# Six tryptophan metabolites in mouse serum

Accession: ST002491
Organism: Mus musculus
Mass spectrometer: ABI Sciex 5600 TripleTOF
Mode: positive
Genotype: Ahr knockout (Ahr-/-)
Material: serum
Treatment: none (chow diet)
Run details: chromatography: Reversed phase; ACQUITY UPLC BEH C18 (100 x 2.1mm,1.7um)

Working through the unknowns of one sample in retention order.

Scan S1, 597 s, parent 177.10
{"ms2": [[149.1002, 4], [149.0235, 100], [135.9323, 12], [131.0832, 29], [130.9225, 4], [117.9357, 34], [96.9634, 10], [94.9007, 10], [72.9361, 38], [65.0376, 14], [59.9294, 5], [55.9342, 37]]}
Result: Reads as inorganic or metal-containing ion. A better scan would help confirm this.

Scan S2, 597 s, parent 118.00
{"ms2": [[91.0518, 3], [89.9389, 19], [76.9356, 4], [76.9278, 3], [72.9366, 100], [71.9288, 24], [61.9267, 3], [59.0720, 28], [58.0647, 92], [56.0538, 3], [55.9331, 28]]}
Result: Reads as inorganic or metal-containing ion.

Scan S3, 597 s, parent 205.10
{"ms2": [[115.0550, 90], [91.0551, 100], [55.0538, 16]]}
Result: Reads as inorganic or metal-containing ion. A better scan would help confirm this. The spectrum may be mixed.

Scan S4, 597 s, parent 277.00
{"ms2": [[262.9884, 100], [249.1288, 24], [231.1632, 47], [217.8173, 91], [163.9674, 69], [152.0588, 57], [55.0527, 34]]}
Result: Reads as inorganic or metal-containing ion. A better scan would help confirm this.

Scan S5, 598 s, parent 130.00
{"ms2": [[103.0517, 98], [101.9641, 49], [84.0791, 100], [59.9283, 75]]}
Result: Reads as inorganic or metal-containing ion. A better scan would help confirm this. The spectrum may be mixed.

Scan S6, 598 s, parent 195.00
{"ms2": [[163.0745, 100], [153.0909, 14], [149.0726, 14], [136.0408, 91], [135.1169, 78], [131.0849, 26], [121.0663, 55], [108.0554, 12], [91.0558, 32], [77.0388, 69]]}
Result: Formula: undetermined. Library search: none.

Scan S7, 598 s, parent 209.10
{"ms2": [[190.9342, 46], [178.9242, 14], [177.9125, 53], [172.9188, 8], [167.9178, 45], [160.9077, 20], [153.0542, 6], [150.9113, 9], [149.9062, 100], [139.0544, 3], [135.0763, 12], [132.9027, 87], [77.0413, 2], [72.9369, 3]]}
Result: Reads as inorganic or metal-containing ion.

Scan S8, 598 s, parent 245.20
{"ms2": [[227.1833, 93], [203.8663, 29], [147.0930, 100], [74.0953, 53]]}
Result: Reads as inorganic or metal-containing ion. A better scan would help confirm this.

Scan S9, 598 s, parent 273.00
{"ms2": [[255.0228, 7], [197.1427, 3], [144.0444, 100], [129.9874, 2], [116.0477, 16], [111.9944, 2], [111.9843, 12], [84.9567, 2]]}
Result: Reads as inorganic or metal-containing ion. A better scan would help confirm this.

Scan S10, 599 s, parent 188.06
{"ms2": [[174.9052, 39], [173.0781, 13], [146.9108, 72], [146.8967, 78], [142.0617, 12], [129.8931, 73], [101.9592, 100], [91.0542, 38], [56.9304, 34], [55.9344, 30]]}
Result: Reads as inorganic or metal-containing ion. A better scan would help confirm this.

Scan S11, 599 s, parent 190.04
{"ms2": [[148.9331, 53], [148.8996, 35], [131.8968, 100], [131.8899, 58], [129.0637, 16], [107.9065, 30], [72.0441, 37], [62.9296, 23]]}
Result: Reads as inorganic or metal-containing ion. A better scan would help confirm this.

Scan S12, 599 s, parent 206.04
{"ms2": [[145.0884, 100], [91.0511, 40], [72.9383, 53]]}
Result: Reads as inorganic or metal-containing ion. A better scan would help confirm this.

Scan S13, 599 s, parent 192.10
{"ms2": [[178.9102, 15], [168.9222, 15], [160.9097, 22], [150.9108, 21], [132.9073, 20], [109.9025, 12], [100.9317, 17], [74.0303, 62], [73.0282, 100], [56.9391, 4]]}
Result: Reads as inorganic or metal-containing ion. A better scan would help confirm this.

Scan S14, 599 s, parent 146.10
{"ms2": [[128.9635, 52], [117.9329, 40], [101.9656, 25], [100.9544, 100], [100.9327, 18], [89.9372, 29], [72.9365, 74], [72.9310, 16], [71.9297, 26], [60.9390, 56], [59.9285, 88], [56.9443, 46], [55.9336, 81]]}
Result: Reads as inorganic or metal-containing ion.

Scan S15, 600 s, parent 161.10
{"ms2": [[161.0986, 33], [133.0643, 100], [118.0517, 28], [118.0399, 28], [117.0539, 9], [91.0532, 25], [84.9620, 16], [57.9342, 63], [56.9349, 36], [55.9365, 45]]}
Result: Reads as inorganic or metal-containing ion. A better scan would help confirm this.

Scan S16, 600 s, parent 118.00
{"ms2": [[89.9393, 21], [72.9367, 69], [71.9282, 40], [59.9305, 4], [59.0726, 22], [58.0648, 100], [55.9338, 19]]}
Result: Reads as inorganic or metal-containing ion.
